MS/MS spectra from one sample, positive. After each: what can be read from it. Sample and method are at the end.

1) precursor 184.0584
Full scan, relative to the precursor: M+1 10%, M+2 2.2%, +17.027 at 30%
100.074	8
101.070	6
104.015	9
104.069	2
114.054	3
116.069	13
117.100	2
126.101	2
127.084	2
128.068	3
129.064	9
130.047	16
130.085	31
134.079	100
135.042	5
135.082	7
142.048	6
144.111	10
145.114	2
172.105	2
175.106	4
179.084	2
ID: Best ion formula, uncertain: C8H10NO4+. Possibly formed in the source. Much of the strong signal is not assigned to this ion. It comes off at 435 s. Energy setting: 12.

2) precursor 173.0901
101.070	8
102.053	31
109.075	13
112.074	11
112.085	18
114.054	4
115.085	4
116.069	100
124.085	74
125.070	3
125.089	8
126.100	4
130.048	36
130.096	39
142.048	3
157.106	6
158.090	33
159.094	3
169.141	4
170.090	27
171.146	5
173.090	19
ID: Tentatively Glycyl-L-proline, NCC(=O)N1CCCC1C(=O)O or a related isomer (C7H12N2O3, [M+H]+). It comes off at 438 s. Energy setting: 11.

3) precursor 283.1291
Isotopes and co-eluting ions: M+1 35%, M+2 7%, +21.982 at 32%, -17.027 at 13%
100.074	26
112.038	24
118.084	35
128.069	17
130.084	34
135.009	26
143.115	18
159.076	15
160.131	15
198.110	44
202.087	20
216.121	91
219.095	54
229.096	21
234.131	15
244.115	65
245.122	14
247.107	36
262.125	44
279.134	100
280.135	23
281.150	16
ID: Neutral losses: 2 H2O to 247.107, 3 H2O to 229.096. Low-mass fragments fit 118.084 C5H12NO2+, 112.038 C5H6NO2+. It comes off at 439 s. Energy setting: 20.

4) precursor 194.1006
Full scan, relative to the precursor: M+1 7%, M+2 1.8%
100.074	1
102.053	100	C4H8NO2+
103.056	3
104.069	2
110.059	7	C6H8NO+
116.069	11	C5H10NO2+
128.068	13
130.048	30	C5H8NO3+
130.085	6	C6H12NO2+
131.051	4
134.079	57	C5H12NO3+
135.082	3
144.111	6
158.079	3
158.125	2
172.105	2
176.089	13	C7H14NO4+
177.093	2
189.131	2
190.117	2
191.037	6
194.100	63	C7H16NO5+ precursor
ID: Best ion formula, uncertain: C7H16NO5+. This spectrum alone may not be enough to confirm it. (p = 0.77). It comes off at 444 s. Energy setting: 13.

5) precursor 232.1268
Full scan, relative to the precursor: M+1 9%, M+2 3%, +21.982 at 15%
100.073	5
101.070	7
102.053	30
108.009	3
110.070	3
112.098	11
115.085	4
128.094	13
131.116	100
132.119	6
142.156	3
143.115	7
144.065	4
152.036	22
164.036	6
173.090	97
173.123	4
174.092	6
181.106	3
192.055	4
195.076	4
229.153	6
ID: Ranked ion formulas (unconfirmed): C9H18N3O4+ (57% of fragment height). Low-mass fragments fit 173.090 C7H13N2O3+, 102.053 C4H8NO2+, 101.070 C4H9N2O+. It comes off at 448 s. Energy setting: 16.

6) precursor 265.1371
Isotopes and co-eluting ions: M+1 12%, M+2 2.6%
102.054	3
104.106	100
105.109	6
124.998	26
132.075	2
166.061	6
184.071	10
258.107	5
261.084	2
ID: Ranked ion formulas (unconfirmed): C10H21N2O6+ (58% of fragment height). Low-mass fragments fit 104.106 C5H14NO+. It comes off at 448 s. Energy setting: 19.

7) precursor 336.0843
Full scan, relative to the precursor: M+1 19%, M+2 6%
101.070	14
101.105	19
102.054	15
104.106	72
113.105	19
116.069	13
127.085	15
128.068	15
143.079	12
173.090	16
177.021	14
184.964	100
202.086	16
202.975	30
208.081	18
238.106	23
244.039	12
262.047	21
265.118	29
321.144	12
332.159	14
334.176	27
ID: Low-mass fragments fit 173.090 C7H13N2O3+, 143.079 C6H11N2O2+, 104.106 C5H14NO+, 102.054 C4H8NO2+, 101.070 C4H9N2O+. It comes off at 449 s. Energy setting: 24.

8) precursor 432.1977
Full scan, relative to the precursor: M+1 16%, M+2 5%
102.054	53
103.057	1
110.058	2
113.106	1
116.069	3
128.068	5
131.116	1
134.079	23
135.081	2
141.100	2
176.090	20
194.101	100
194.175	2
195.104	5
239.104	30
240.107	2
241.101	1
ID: Low-mass fragments fit 134.079 C5H12NO3+, 102.054 C4H8NO2+. It comes off at 450 s. Energy setting: 32.

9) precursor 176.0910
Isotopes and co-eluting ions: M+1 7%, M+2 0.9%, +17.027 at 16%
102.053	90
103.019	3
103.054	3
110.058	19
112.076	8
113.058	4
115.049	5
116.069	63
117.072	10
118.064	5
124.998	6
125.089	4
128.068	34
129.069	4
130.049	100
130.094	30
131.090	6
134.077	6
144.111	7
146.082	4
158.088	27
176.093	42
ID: Neutral losses: C2H6O to 130.049, C2H4O2 to 116.069. Low-mass fragments fit 130.049 C5H8NO3+, 116.069 C5H10NO2+. It comes off at 451 s. Energy setting: 12.

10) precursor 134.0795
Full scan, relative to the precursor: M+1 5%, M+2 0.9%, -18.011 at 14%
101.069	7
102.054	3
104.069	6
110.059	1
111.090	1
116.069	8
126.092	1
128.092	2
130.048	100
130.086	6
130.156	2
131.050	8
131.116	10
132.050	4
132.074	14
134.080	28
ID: Low-mass fragments fit 116.069 C5H10NO2+. It comes off at 451 s. Energy setting: 8.

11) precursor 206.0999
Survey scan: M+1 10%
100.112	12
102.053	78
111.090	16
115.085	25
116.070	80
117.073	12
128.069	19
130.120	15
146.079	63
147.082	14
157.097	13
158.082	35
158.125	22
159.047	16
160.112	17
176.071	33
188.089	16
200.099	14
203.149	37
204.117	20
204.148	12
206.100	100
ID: Best ion formula, uncertain: C8H16NO5+. It comes off at 454 s. Energy setting: 14.

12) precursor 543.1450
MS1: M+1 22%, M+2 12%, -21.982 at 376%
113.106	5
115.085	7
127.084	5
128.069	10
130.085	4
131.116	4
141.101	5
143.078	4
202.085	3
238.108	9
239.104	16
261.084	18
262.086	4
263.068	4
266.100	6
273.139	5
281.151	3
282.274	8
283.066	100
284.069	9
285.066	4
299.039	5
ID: Low-mass fragments fit 115.085 C5H11N2O+, 113.106 C6H13N2+. It comes off at 461 s. Energy setting: 41.

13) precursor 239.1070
100.074	1
112.098	5
113.105	1
120.009	1
128.093	3
131.116	30	C6H15N2O+ (*N1CCN(CCO)CC1)
132.120	2
141.137	1
143.116	3
152.037	7	C4H10NO3S+
164.036	1
166.051	1
192.055	2
195.078	1
221.093	2	C8H17N2O3S+
237.089	1
239.105	100	C8H19N2O4S+ precursor
ID: [M+H]+ of C8H18N2O4S, probably 4-(2-Hydroxyethyl)-1-piperazineethanesulfonic acid, O=S(=O)(O)CCN1CCN(CCO)CC1. Likely class: Diazinanes. (p = 0.71). It comes off at 463 s. Energy setting: 17.
Possible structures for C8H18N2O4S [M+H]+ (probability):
  4-(2-Hydroxyethyl)-1-piperazineethanesulfonic acid, O=S(=O)(O)CCN1CCN(CCO)CC1 71%
  none of these 29%

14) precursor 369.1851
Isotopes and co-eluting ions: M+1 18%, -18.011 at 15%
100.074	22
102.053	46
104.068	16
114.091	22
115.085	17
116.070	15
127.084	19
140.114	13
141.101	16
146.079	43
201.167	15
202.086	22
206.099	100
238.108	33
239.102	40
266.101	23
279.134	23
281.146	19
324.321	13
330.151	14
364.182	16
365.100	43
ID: Ranked ion formulas (unconfirmed): C15H25N6O5+ (72% of fragment height). Low-mass fragments fit 116.070 C5H10NO2+, 115.085 C5H11N2O+, 102.053 C4H8NO2+. It comes off at 470 s. Energy setting: 27.

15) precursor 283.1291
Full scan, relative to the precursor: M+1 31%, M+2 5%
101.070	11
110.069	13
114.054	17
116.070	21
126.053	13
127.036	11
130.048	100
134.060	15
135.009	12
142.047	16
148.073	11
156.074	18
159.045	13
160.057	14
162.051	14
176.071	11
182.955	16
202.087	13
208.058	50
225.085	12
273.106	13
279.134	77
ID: Low-mass fragments fit 130.048 C5H8NO3+, 116.070 C5H10NO2+, 114.054 C5H8NO2+, 101.070 C4H9N2O+. It comes off at 475 s. Energy setting: 20.

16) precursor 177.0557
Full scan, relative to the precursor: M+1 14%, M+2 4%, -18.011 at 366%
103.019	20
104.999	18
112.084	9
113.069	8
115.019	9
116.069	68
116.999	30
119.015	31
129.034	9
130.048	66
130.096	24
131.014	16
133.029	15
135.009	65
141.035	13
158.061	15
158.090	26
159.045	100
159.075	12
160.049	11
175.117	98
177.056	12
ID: Probably not a sample metabolite as such: iron adduct ion, FeC6H17O2+. (p = 0.85). It comes off at 481 s. Energy setting: 11.7.

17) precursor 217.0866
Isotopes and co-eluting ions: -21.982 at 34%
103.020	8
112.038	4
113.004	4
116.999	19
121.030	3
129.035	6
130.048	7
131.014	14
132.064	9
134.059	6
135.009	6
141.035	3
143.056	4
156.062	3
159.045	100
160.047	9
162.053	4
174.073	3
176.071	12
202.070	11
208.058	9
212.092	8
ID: Not annotated. It comes off at 482 s. Energy setting: 14.9.

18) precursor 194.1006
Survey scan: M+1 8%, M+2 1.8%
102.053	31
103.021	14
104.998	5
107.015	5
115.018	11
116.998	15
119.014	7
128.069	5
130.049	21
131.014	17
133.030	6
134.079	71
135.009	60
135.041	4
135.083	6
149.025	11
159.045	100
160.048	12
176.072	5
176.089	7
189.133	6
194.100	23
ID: C7H16NO5+; most likely C7H15NO5 as [M+H]+. No structure assigned. Much of the strong signal is not assigned to this ion. It comes off at 488 s. Energy setting: 13.

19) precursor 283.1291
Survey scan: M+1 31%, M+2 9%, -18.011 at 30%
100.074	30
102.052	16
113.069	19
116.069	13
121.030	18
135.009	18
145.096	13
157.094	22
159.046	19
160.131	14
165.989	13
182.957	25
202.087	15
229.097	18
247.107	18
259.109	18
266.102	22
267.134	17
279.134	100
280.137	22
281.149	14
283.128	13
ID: Likely metal adduct ion. (p = 0.54). It comes off at 544 s. Energy setting: 20.

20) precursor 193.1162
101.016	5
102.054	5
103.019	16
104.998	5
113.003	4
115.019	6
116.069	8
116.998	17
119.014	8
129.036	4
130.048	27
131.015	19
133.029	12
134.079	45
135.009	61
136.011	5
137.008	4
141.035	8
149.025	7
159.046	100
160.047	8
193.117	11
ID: Best ion formula, uncertain: C7H17N2O4+. This spectrum alone may not be enough to confirm it. Much of the strong signal is not assigned to this ion. It comes off at 551 s. Energy setting: 13.

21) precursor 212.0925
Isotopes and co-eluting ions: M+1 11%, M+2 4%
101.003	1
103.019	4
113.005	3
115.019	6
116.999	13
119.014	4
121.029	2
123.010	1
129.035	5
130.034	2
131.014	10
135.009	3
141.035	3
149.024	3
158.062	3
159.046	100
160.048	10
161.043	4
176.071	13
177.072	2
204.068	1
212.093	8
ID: Ranked ion formulas (unconfirmed): C7H18NO4S+ (45% of fragment height). Neutral losses: 2 H2O to 176.071. It comes off at 564 s. Energy setting: 14.5.

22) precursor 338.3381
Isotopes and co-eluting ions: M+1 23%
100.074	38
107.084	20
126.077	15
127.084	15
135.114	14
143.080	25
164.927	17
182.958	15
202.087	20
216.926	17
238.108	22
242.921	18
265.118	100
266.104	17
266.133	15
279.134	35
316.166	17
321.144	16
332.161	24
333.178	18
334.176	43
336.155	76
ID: Composition C22H44NO+; not identified further. A better scan would help confirm this. Much of the strong signal is not assigned to this ion. It comes off at 585 s. Energy setting: 24.6.

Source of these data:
Organism: Homo sapiens
Instrument: Agilent 6550 QTOF
Method: HILIC positive mode
Material: follicular fluid
Run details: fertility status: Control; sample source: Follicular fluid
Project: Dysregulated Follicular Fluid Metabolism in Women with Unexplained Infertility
